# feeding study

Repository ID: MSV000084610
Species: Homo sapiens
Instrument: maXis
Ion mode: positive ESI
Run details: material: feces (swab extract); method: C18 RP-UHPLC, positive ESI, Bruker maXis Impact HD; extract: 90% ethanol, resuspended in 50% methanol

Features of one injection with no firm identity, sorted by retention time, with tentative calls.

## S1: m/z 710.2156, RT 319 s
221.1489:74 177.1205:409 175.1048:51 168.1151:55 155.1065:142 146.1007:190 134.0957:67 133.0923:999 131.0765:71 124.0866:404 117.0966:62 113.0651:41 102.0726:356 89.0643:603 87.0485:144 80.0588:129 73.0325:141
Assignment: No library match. Formula: undetermined.

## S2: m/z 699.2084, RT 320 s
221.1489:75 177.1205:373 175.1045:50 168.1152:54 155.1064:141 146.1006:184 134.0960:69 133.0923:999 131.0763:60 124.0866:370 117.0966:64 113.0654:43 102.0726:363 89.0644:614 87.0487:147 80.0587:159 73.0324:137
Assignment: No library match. Formula: undetermined.

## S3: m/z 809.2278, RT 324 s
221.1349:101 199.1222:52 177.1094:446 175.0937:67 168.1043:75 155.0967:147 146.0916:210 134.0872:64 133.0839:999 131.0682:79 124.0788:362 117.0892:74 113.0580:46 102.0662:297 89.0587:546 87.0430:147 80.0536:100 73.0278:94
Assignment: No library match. Formula: undetermined. By mass alone: 146.0916 C5H12N3O2+, 89.0587 C4H9O2+, 87.0430 C4H7O2+, 73.0278 C3H5O2+. Possible markers: 89.0587 (polyethylene glycol unit).

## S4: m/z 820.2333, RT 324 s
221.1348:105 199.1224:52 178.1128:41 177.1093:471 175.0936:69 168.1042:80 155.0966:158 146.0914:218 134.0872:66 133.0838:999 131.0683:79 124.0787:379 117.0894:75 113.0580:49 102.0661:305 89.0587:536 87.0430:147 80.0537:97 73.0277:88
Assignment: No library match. Formula: undetermined. By mass alone: 146.0914 C5H12N3O2+, 89.0587 C4H9O2+, 87.0430 C4H7O2+, 73.0277 C3H5O2+. Possible markers: 89.0587 (polyethylene glycol unit).

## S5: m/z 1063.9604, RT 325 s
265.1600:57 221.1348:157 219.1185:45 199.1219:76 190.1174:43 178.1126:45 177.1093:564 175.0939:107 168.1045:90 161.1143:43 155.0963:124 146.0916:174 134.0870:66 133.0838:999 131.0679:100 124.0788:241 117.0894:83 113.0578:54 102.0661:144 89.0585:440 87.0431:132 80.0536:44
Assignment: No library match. Formula: undetermined. By mass alone: 146.0916 C5H12N3O2+, 89.0585 C4H9O2+, 87.0431 C4H7O2+. Possible markers: 89.0585 (polyethylene glycol unit).

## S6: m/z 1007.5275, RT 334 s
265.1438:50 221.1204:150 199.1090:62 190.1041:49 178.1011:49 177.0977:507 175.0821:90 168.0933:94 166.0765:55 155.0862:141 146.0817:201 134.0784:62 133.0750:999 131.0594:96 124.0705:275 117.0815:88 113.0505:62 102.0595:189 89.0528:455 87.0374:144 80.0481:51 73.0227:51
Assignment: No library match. Formula: undetermined. By mass alone: 155.0862 C12H11+, 146.0817 C6H12NO3+.

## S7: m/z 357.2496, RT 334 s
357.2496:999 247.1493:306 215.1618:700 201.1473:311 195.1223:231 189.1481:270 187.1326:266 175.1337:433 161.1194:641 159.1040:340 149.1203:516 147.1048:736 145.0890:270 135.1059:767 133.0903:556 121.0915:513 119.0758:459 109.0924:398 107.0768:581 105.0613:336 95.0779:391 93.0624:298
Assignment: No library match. Ranked ion formulas (unconfirmed): C17H33N4O4+ (62% of fragment height).

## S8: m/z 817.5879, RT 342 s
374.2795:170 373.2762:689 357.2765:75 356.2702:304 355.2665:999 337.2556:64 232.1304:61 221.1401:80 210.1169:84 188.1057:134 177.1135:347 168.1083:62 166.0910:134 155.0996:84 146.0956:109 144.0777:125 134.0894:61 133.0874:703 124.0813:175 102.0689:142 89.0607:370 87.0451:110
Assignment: Tentative composition C48H81O10+. This scan alone may not settle the call. Estimated probability 0.89.
Peak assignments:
  87.0451 = C4H7O2+
  337.2556 = C24H33O+
  355.2665 = C24H35O2+
  373.2762 = C24H37O3+
Possible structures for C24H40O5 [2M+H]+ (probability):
  cholic acid, CC(CCC(=O)O)C1CCC2C3C(O)CC4CC(O)CCC4(C)C3CC(O)C12C: 30%
  something else: 70%

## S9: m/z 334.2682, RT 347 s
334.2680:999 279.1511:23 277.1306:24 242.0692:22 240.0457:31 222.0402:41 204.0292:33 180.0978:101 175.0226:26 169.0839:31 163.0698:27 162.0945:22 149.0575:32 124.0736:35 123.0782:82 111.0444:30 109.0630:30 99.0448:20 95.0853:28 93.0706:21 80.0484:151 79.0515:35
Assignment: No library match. Formula: undetermined. By mass alone: 93.0706 C7H9+.

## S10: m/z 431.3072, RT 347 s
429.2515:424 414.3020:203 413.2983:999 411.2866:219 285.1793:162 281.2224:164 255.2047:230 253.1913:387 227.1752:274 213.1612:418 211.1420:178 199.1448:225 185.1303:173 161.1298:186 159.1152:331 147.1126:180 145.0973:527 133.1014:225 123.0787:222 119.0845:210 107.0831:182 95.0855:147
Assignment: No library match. Formula: undetermined. Neutral losses: H2O to 413.2983. By mass alone: 133.1014 C10H13+, 95.0855 C7H11+.

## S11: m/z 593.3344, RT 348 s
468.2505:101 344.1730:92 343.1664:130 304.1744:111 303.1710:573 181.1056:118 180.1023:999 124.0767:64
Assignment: [M+H]+ of C33H44N4O6; best candidate, uncertain: Urobilinogen, CCC1=C(C)C(Cc2[nH]c(Cc3[nH]c(CC4NC(=O)C(C)=C4CC)c(C)c3CCC(=O)O)c(CCC(=O)O)c2C)NC1=O. Likely class: Tetrapyrroles and derivatives. Estimated probability 0.65.
Peak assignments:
  124.0767 = C7H10NO+
  180.1023 = C10H14NO2+
  303.1710 = C17H23N2O3+
  343.1664 = C19H23N2O4+
Possible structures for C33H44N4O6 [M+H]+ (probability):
  Urobilinogen, CCC1=C(C)C(Cc2[nH]c(Cc3[nH]c(CC4NC(=O)C(C)=C4CC)c(C)c3CCC(=O)O)c(CCC(=O)O)c2C)NC1=O: 65%
  CCC1=C(C)C(Cc2[nH]c(Cc3[nH]c(CC4NC(=O)C(CC)=C4C)c(C)c3CCC(=O)O)c(CCC(=O)O)c2C)NC1=O: 6%
  something else: 29%

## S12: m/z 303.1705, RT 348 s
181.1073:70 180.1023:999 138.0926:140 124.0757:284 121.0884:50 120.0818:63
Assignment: Tentative composition C17H23N2O3+. Estimated probability 0.53.
Peak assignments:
  120.0818 = C8H10N+
  124.0757 = C7H10NO+
  138.0926 = C8H12NO+
  180.1023 = C10H14NO2+

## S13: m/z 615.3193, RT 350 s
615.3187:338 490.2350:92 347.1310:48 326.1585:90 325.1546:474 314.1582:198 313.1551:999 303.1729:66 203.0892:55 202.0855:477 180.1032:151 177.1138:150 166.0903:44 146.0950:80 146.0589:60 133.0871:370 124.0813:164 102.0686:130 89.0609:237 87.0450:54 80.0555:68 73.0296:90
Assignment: [M+Na]+ of C33H44N4O6; best candidate, uncertain: Urobilinogen, CCC1=C(C)C(Cc2[nH]c(Cc3[nH]c(CC4NC(=O)C(C)=C4CC)c(C)c3CCC(=O)O)c(CCC(=O)O)c2C)NC1=O. Likely class: Tetrapyrroles and derivatives. Estimated probability 0.54.
Peak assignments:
  73.0296 = C3H5O2+
  87.0450 = C4H7O2+
  146.0950 = C8H13NNa+
  180.1032 = C10H14NO2+
  615.3187 = C33H44N4NaO6+ (precursor)
Possible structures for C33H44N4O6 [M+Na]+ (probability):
  Urobilinogen, CCC1=C(C)C(Cc2[nH]c(Cc3[nH]c(CC4NC(=O)C(C)=C4CC)c(C)c3CCC(=O)O)c(CCC(=O)O)c2C)NC1=O: 54%
  CCC1=C(C)C(Cc2[nH]c(Cc3[nH]c(CC4NC(=O)C(CC)=C4C)c(C)c3CCC(=O)O)c(CCC(=O)O)c2C)NC1=O: 10%
  something else: 36%

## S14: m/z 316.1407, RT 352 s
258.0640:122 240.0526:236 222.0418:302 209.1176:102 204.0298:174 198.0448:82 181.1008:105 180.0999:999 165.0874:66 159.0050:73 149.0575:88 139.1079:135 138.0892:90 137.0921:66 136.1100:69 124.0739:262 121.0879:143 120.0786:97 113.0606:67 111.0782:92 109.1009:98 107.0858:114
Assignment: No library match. Formula: undetermined. By mass alone: 107.0858 C8H11+.

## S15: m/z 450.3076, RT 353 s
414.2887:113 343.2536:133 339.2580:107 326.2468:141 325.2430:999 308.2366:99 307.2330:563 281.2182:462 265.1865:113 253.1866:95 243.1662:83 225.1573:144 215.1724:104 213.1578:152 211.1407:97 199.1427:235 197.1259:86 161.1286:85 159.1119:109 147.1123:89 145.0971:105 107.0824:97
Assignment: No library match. Formula: undetermined. Neutral losses: 2 H2O to 414.2887. By mass alone: 147.1123 C6H15N2O2+.
